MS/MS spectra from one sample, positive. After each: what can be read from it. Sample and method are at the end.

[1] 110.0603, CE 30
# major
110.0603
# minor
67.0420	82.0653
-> Losses from the precursor: CO to 82.0653. C6H8NO+; most likely C6H7NO as [M+H]+. No structure assigned. (p = 0.86). Elutes at 346 s.
Chance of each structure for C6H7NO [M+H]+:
- Cn1cccc1C=O: 0.35
- 3-Hydroxy-2-methylpyridine, Cc1ncccc1O: 0.07
- 6-Methyl-3-hydroxypyridine, Cc1ccc(O)cn1: 0.05
- other: 0.53

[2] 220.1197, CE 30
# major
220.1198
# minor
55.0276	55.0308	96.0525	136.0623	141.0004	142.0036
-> Composition C10H14N5O+; not identified further. A better scan would help confirm this. Elutes at 351 s.

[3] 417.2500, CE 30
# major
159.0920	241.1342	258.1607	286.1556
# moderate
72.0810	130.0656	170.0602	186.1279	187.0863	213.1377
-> Fragment formulas: 286.1556 C16H20N3O2+, 258.1607 C15H20N3O+, 241.1342 C15H17N2O+, 159.0920 C10H11N2+. Tentatively CCC(C)C(NC(=O)C(NC(=O)C(N)Cc1c[nH]c2ccccc12)C(C)C)C(=O)O or a related isomer (C22H32N4O4, [M+H]+). (p = 0.52). Elutes at 353 s.
Chance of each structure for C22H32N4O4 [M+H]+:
- CCC(C)C(NC(=O)C(NC(=O)C(N)Cc1c[nH]c2ccccc12)C(C)C)C(=O)O: 0.37
- CC(C)CC(NC(=O)C(NC(=O)C(N)Cc1c[nH]c2ccccc12)C(C)C)C(=O)O: 0.17
- other: 0.46

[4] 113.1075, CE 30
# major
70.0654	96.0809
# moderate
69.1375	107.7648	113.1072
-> Losses from the precursor: NH3 to 96.0809. Main product ions: 96.0809 C6H10N+, 70.0654 C4H8N+. Composition C6H13N2+; not identified further. (p = 1.00). Elutes at 355 s.
Chance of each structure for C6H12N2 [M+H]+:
- 2,4,5-trimethyl-2,3-dihydro-1H-imidazole, CC1=C(C)NC(C)N1: 0.06
- 5,6-dimethyl-1,2,3,6-tetrahydropyrazine, CC1=NCCNC1C: 0.06
- 1,2,3,6,7,8-hexahydro-1,4-diazocine, C1=NCCNCCC1: 0.06
- 1-[(2R)-pyrrolidin-2-yl]ethanimine, CC(=N)C1CCCN1: 0.03
- other: 0.79

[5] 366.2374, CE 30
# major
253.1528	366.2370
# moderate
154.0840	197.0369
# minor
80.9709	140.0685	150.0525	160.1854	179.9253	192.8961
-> C17H33N3NaO4+; most likely C17H33N3O4 as [M+Na]+. No structure assigned. A better scan would help confirm this. (p = 0.93). Elutes at 357 s.

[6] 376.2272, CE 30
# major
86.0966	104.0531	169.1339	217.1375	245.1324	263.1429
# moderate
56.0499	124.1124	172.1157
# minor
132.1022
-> Tentatively Leu-Ile-Met, CCC(C)C(NC(=O)C(N)CC(C)C)C(=O)NC(CCSC)C(=O)O or a related isomer (C17H33N3O4S, [M+H]+). A better scan would help confirm this. (p = 0.50). Elutes at 358 s.

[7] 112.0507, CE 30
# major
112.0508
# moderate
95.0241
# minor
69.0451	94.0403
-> Losses from the precursor: NH3 to 95.0241, H2O to 94.0403, HNCO to 69.0451. Peaks explained: 95.0241 C4H3N2O+, 94.0403 C4H4N3+, 69.0451 C3H5N2+. [M+H]+ of C4H5N3O, probably Cytosine, N=c1ccnc(O)[nH]1. (p = 0.75). Elutes at 359 s.
Chance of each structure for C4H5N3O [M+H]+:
- Cytosine, N=c1ccnc(O)[nH]1: 0.75
- other: 0.25

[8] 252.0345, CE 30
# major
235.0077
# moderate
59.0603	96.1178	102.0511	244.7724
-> Losses from the precursor: NH3 to 235.0077. Candidate ion formulas, none certain: C7H9F2N3O3P+ (score 0.10, explains 63%). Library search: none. Elutes at 359 s.

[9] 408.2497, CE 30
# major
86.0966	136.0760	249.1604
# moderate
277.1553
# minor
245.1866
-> Fragments: 277.1553 C15H21N2O3+, 249.1604 C14H21N2O2+, 136.0760 C8H10NO+, 86.0966 C5H12N+. Tentatively Tyr-Leu-Ile, CCC(C)C(NC(=O)C(CC(C)C)NC(=O)C(N)Cc1ccc(O)cc1)C(=O)O or a related isomer (C21H33N3O5, [M+H]+). (p = 0.52). Elutes at 365 s.
Chance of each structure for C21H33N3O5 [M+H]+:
- Tyr-Leu-Leu, CC(C)CC(NC(=O)C(CC(C)C)NC(=O)C(N)Cc1ccc(O)cc1)C(=O)O: 0.04
- Tyr-Leu-Ile, CCC(C)C(NC(=O)C(CC(C)C)NC(=O)C(N)Cc1ccc(O)cc1)C(=O)O: 0.04
- Neurotensin 11-13, CCC(C)C(NC(=O)C(N)Cc1ccc(O)cc1)C(=O)NC(CC(C)C)C(=O)O: 0.03
- Leu-Tyr-Ile, CCC(C)C(NC(=O)C(Cc1ccc(O)cc1)NC(=O)C(N)CC(C)C)C(=O)O: 0.03
- other: 0.86

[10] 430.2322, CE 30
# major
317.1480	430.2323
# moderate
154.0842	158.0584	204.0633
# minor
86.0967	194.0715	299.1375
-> Fragments: 317.1480 C15H22N2NaO4+, 299.1375 C15H20N2NaO3+, 204.0633 C9H11NNaO3+, 158.0584 C8H9NNaO+, 154.0842 C6H13NNaO2+. Tentatively Neurotensin 11-13, CCC(C)C(NC(=O)C(N)Cc1ccc(O)cc1)C(=O)NC(CC(C)C)C(=O)O or a related isomer (C21H33N3O5, [M+Na]+). (p = 0.52). Elutes at 366 s.

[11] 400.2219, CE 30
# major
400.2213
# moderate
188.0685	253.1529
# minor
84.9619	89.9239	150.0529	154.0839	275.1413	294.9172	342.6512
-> Tentatively Ile-Val-Phe, CCC(C)C(N)C(=O)NC(C(=O)NC(Cc1ccccc1)C(=O)O)C(C)C or a related isomer (C20H31N3O4, [M+Na]+). This ion alone may not settle the call. (p = 0.52). Elutes at 367 s.

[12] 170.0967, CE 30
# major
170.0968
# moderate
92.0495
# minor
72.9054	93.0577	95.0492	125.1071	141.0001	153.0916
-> Losses from the precursor: C6H6 to 92.0495. Composition C12H12N+; not identified further. Elutes at 368 s.

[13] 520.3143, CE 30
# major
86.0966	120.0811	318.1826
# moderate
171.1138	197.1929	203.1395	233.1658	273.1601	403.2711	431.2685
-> Fragments: 120.0811 C8H10N+, 86.0966 C5H12N+. Ion formula probably C26H42N5O6+. (p = 0.67). Elutes at 369 s.

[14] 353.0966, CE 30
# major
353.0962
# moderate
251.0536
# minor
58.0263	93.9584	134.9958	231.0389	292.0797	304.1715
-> Candidate ion formulas, none certain: C13H18N2NaO8+ (score 0.17, explains 69%). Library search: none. Elutes at 372 s.

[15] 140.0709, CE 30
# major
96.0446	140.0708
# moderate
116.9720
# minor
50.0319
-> C7H10NO2+; most likely C7H9NO2 as [M+H]+. No structure assigned. (p = 0.80). Elutes at 375 s.

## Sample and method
Source: Homo sapiens
Instrument: Thermo Q Exactive Plus Orbitrap
Method: HILIC, positive mode
Material: jejunum lumen supernatant
Time: time point 2
Sample metadata: factor: Time point 2
Data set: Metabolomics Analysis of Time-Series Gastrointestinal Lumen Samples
